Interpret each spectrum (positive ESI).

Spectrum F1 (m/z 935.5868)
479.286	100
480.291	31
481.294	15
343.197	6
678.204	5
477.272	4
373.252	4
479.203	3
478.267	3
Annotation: Likely formula C27H40N2O4 ([2M+Na]+, ion C54H80N4NaO8+). Another ion of the same compound would help confirm this. Estimated probability 0.75. Retention 260 s.
Annotated peaks: m/z 373.252 C27H33O+

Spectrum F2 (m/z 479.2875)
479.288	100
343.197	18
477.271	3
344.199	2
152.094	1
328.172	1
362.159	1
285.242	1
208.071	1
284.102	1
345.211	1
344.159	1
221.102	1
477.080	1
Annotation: Likely formula C27H40N2O4 ([M+Na]+, ion C27H40N2NaO4+). Another ion of the same compound would help confirm this. Estimated probability 0.89. Retention 262 s.
Annotated peaks: m/z 285.242 C17H33O3+; m/z 343.197 C18H28N2NaO3+; m/z 479.288 C27H40N2NaO4+ precursor

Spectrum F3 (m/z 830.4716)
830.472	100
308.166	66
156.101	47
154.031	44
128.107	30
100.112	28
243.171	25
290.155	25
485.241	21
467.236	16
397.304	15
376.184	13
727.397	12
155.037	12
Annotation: Likely formula C43H67N5O9S ([M+H]+, ion C43H68N5O9S+). This scan alone may not settle the call. Estimated probability 0.70. Retention 267 s.
Annotated peaks: m/z 100.112 C6H14N+; m/z 128.107 C7H14NO+; m/z 154.031 C7H8NOS+; m/z 156.101 C8H14NO2+; m/z 243.171 C12H23N2O3+; m/z 308.166 C17H26NO2S+; m/z 397.304 C22H41N2O4+; m/z 485.241 C22H37N4O6S+; m/z 727.397 C40H59N2O8S+; m/z 830.472 C43H68N5O9S+ precursor

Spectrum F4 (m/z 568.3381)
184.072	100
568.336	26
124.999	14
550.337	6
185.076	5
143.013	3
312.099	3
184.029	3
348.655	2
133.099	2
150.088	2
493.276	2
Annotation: Probably LPC 22:6, C30H50NO7P, as [M+H]+. Estimated probability 0.81. Retention 269 s.
Annotated peaks: m/z 124.999 C2H6O4P+; m/z 184.072 C5H15NO4P+; m/z 568.336 C30H51NO7P+ precursor

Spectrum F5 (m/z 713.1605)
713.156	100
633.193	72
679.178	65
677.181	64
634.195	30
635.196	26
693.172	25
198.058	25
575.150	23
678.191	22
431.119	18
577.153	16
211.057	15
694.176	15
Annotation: Likely formula C29H40Cl2N4O7S2 ([M+Na]+, ion C29H40Cl2N4NaO7S2+). Another ion of the same compound would help confirm this. Estimated probability 0.73. Retention 272 s.
Annotated peaks: m/z 198.058 C9H12NO2S+; m/z 633.193 C28H39ClN4NaO5S2+ (CHClO2 lost); m/z 635.196 C28H38Cl2N4NaO7+ (CH2S2 lost); m/z 677.181 C29H39ClN4NaO7S2+ (HCl lost); m/z 678.191 C29H40ClN4NaO7S2+•; m/z 713.156 C29H40Cl2N4NaO7S2+ precursor

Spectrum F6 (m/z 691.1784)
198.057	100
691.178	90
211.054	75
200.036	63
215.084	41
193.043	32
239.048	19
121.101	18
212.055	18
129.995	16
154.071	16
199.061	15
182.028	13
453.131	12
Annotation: Likely formula C29H40Cl2N4O7S2 ([M+H]+, ion C29H41Cl2N4O7S2+). Estimated probability 0.77. Retention 274 s.
Candidates for C29H40Cl2N4O7S2 [M+H]+, with the chance of each: Lyngbyabellin A, CCC(C)C1N=C(O)CN=C(O)c2csc(n2)C(C(C)(C)O)OC(=O)C(C)(C)C(CCCC(C)(Cl)Cl)OC(=O)c2csc1n2: 0.16; other: 0.84
Annotated peaks: m/z 121.101 C9H13+; m/z 129.995 C4H4NO2S+; m/z 154.071 C4H12NO5+; m/z 193.043 C9H9N2OS+; m/z 198.057 C9H12NO2S+; m/z 200.036 C8H10NO3S+; m/z 691.178 C29H41Cl2N4O7S2+ precursor

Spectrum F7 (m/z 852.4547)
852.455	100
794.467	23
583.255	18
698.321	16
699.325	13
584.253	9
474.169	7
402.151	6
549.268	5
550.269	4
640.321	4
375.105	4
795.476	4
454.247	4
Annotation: Ion formula probably C43H67N5NaO9S+. Estimated probability 0.58. Retention 275 s.
Annotated peaks: m/z 699.325 C35H52N2NaO9S+; m/z 852.455 C43H67N5NaO9S+ precursor

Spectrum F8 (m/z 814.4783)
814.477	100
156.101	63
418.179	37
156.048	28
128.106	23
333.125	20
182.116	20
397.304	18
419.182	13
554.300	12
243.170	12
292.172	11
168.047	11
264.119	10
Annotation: Tentatively Apratoxin S7, CCC(C)C1C(=O)N2CCCC2C(=O)OC(C(C)(C)C)CC(C)CC(O)CC2=NC(CCC(=O)NC(Cc3ccc(OC)cc3)C(=O)N(C)C(C)C(=O)N1C)CS2 or a related isomer (C43H67N5O8S, [M+H]+). Estimated probability 0.51. Retention 276 s.
Candidates for C43H67N5O8S [M+H]+, with the chance of each: Apratoxin S7, CCC(C)C1C(=O)N2CCCC2C(=O)OC(C(C)(C)C)CC(C)CC(O)CC2=NC(CCC(=O)NC(Cc3ccc(OC)cc3)C(=O)N(C)C(C)C(=O)N1C)CS2: 0.26; other: 0.74
Annotated peaks: m/z 128.106 C7H14NO+; m/z 156.048 C7H10NOS+; m/z 156.101 C8H14NO2+; m/z 168.047 C8H10NOS+; m/z 182.116 C10H16NO2+; m/z 243.170 C12H23N2O3+; m/z 292.172 C17H26NOS+; m/z 397.304 C22H41N2O4+; m/z 814.477 C43H68N5O8S+ precursor

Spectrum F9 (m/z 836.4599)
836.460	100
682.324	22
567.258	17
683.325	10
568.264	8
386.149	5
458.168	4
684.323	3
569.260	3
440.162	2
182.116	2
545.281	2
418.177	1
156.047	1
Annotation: Likely formula C43H67N5O8S ([M+Na]+, ion C43H67N5NaO8S+). Another ion of the same compound would help confirm this. Estimated probability 0.89. Retention 278 s.
Annotated peaks: m/z 156.047 C7H10NOS+; m/z 182.116 C8H14N4O+•; m/z 567.258 C28H40N4NaO5S+; m/z 684.323 C34H51N3NaO8S+; m/z 836.460 C43H67N5NaO8S+ precursor

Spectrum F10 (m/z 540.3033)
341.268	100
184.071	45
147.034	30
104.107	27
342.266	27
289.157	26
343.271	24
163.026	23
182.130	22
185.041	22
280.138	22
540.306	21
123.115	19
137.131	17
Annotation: Candidate ion formulas, none certain: C26H48NNaO7P+ 0.42. Small ions: 104.107 C5H14NO+. Retention 279 s.

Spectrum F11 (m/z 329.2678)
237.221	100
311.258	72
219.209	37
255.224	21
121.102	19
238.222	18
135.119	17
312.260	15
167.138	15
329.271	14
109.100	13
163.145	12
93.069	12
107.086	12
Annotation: Ion formula probably C19H37O4+. This spectrum alone may not be enough to confirm it. Estimated probability 0.59. Retention 301 s.
Annotated peaks: m/z 93.069 C7H9+; m/z 107.086 C8H11+; m/z 219.209 C16H27+; m/z 237.221 C16H29O+ (C3H8O3 lost); m/z 311.258 C19H35O3+ (H2O lost); m/z 329.271 C19H37O4+ precursor

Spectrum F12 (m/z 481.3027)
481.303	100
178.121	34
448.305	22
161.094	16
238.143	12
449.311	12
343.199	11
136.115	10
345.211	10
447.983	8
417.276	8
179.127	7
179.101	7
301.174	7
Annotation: Composition C27H42N2NaO4+; not identified further. Another ion of the same compound would help confirm this. Retention 321 s.

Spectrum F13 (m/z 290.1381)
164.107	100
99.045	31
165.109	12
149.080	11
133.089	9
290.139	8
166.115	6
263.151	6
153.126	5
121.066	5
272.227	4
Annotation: Ion formula probably C16H20NO4+. Estimated probability 0.57. Retention 325 s.
Annotated peaks: m/z 99.045 C5H7O2+; m/z 149.080 C6H13O4+; m/z 164.107 C10H14NO+; m/z 290.139 C16H20NO4+ precursor

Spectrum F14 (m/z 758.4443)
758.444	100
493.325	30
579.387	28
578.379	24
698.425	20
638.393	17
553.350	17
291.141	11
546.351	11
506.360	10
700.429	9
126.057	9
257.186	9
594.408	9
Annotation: Ion formula probably C40H65NNaO11+. Another ion of the same compound would help confirm this. Estimated probability 0.71. Retention 327 s.
Annotated peaks: m/z 257.186 C16H26NaO+; m/z 493.325 C30H46NaO4+; m/z 578.379 C34H53NNaO5+; m/z 758.444 C40H65NNaO11+ precursor

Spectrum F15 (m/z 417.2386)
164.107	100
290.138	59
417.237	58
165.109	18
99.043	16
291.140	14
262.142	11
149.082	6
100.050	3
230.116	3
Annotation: Ion formula probably C23H33N2O5+. Estimated probability 0.80. Retention 329 s.
Annotated peaks: m/z 99.043 C5H7O2+; m/z 164.107 C10H14NO+; m/z 262.142 C15H20NO3+; m/z 290.138 C16H20NO4+; m/z 417.237 C23H33N2O5+ precursor

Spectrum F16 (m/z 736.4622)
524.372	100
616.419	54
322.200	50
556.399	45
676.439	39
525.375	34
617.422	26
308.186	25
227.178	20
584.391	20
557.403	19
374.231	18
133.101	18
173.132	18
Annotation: Ion formula probably C40H66NO11+. Estimated probability 0.79. Retention 359 s.
Annotated peaks: m/z 133.101 C10H13+; m/z 173.132 C13H17+; m/z 227.178 C17H23+; m/z 308.186 C17H26NO4+; m/z 322.200 C18H28NO4+; m/z 374.231 C22H32NO4+; m/z 524.372 C33H50NO4+; m/z 556.399 C34H54NO5+; m/z 584.391 C35H54NO6+; m/z 616.419 C36H58NO7+; m/z 676.439 C38H62NO9+ (C2H4O2 lost)

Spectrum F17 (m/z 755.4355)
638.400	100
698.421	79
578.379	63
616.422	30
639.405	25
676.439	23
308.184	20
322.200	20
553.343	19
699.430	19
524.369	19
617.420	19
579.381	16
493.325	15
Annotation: Unassigned. Retention 359 s.

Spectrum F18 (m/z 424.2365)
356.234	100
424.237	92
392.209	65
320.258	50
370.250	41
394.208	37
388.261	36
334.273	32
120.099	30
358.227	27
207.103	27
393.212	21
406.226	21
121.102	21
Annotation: Tentatively Columbamide C, COCC(CO)N(C)C(=O)CCC=CCCCCC(Cl)CCCCCCCl or a related isomer (C21H39Cl2NO3, [M+H]+). Estimated probability 0.70. Retention 362 s.
Candidates for C21H39Cl2NO3 [M+H]+, with the chance of each: Columbamide C, COCC(CO)N(C)C(=O)CCC=CCCCCC(Cl)CCCCCCCl: 0.35; other: 0.65
Annotated peaks: m/z 356.234 C20H35ClNO2+ (CH5ClO lost); m/z 370.250 C21H37ClNO2+ (H3ClO lost); m/z 388.261 C21H39ClNO3+ (HCl lost); m/z 392.209 C20H36Cl2NO2+ (CH4O lost); m/z 406.226 C21H38Cl2NO2+ (H2O lost); m/z 424.237 C21H40Cl2NO3+ precursor

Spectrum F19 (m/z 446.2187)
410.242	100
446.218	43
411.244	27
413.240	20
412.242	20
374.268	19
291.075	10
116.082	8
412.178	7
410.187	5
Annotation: Likely Columbamide C, COCC(CO)N(C)C(=O)CCC=CCCCCC(Cl)CCCCCCCl or a close isomer (C21H39Cl2NO3, [M+Na]+). Another ion of the same compound would help confirm this. Estimated probability 0.72. Retention 363 s.
Annotated peaks: m/z 410.242 C21H38ClNNaO3+ (HCl lost); m/z 446.218 C21H39Cl2NNaO3+ precursor

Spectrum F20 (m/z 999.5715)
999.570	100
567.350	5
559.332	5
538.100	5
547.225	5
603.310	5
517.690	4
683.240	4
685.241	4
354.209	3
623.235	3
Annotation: Likely formula C52H80N8O8S ([M+Na]+, ion C52H80N8NaO8S+). Another ion of the same compound would help confirm this. Estimated probability 0.72. Retention 365 s.
Annotated peaks: m/z 683.240 C36H40N2NaO8S+; m/z 685.241 C33H38N6NaO7S+; m/z 999.570 C52H80N8NaO8S+ precursor

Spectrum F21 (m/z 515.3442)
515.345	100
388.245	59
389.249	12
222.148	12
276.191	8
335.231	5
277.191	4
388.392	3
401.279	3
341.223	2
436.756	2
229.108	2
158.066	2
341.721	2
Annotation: Ion formula probably C28H48N2NaO5+. Estimated probability 0.74. Retention 375 s.
Candidates for C28H48N2O5 [M+Na]+, with the chance of each: Kanamienamide, CCC(=CC(=O)N(C)C=CCCCC1CCC(C)CC(C)C(=O)N(C)C(CC(C)C)C(=O)O1)OC: 0.48; other: 0.52
Annotated peaks: m/z 222.148 C13H20NO2+; m/z 276.191 C15H27NNaO2+; m/z 335.231 C19H31N2O3+; m/z 515.345 C28H48N2NaO5+ precursor

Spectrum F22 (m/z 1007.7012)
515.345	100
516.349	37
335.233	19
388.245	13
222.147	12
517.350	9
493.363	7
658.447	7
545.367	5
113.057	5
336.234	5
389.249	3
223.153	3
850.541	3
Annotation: Ion formula probably C56H96N4NaO10+. Another ion of the same compound would help confirm this. Estimated probability 0.73. Retention 376 s.
Annotated peaks: m/z 113.057 C4H10NaO2+; m/z 658.447 C33H65NNaO10+

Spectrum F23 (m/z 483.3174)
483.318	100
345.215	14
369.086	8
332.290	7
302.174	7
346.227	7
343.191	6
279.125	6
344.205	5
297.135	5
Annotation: Likely formula C27H44N2O4 ([M+Na]+, ion C27H44N2NaO4+). Another ion of the same compound would help confirm this. Estimated probability 0.74. Retention 377 s.
Annotated peaks: m/z 302.174 C18H24NO3+; m/z 332.290 C20H39NNaO+; m/z 343.191 C21H27O4+; m/z 344.205 C18H29N2NaO3+•; m/z 483.318 C27H44N2NaO4+ precursor

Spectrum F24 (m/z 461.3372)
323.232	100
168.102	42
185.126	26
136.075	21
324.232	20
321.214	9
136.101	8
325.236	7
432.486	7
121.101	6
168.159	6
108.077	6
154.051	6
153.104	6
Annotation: Small ions: 168.102 C9H14NO2+, 121.101 C9H13+. Retention 378 s.

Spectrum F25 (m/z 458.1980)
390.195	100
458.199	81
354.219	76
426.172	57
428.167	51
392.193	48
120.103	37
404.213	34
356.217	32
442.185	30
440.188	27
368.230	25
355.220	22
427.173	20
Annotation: Mass differences fit H2O to 440.188, CH4O to 426.172. Retention 383 s.

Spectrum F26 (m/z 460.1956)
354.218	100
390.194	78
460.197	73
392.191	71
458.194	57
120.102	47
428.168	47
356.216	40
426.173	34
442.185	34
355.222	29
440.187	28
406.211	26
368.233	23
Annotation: Ion formula probably C24H30NO8+. Retention 384 s.

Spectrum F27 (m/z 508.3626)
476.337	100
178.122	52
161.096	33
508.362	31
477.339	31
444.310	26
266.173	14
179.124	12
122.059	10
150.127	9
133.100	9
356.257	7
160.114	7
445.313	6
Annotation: Mass differences fit CH4O to 476.337. Small ions: 150.127 C10H16N+, 133.100 C10H13+. Retention 386 s.

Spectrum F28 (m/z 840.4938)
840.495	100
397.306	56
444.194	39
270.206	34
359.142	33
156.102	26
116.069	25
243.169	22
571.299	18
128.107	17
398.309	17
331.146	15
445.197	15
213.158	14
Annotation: Likely Apratoxin A, CCC(C)C1C(=O)N2CCCC2C(=O)OC(C(C)(C)C)CC(C)CC(O)C(C)C2=NC(C=C(C)C(=O)NC(Cc3ccc(OC)cc3)C(=O)N(C)C(C)C(=O)N1C)CS2 or a close isomer (C45H69N5O8S, [M+H]+). Estimated probability 0.71. Retention 386 s.
Candidates for C45H69N5O8S [M+H]+, with the chance of each: Apratoxin A, CCC(C)C1C(=O)N2CCCC2C(=O)OC(C(C)(C)C)CC(C)CC(O)C(C)C2=NC(C=C(C)C(=O)NC(Cc3ccc(OC)cc3)C(=O)N(C)C(C)C(=O)N1C)CS2: 0.71; other: 0.29
Annotated peaks: m/z 116.069 C5H10NO2+; m/z 128.107 C7H14NO+; m/z 156.102 C8H14NO2+; m/z 243.169 C12H23N2O3+; m/z 270.206 C15H28NO3+; m/z 397.306 C22H41N2O4+; m/z 571.299 C31H43N2O8+; m/z 840.495 C45H70N5O8S+ precursor

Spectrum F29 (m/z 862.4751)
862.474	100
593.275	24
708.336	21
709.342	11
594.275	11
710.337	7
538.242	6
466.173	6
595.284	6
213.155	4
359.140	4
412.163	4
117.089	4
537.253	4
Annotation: Tentatively Apratoxin A, CCC(C)C1C(=O)N2CCCC2C(=O)OC(C(C)(C)C)CC(C)CC(O)C(C)C2=NC(C=C(C)C(=O)NC(Cc3ccc(OC)cc3)C(=O)N(C)C(C)C(=O)N1C)CS2 or a related isomer (C45H69N5O8S, [M+Na]+). Another ion of the same compound would help confirm this. Estimated probability 0.63. Retention 388 s.
Annotated peaks: m/z 709.342 C35H52N5NaO7S+•; m/z 862.474 C45H69N5NaO8S+ precursor

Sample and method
Species: Alcyonacea (coral)
Mass spectrometer: maXis 4G
Preparation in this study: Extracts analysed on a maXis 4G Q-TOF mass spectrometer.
Method: maXis 4G, LC-MS/MS
Material: coral extract
Study: SIO coral
Repository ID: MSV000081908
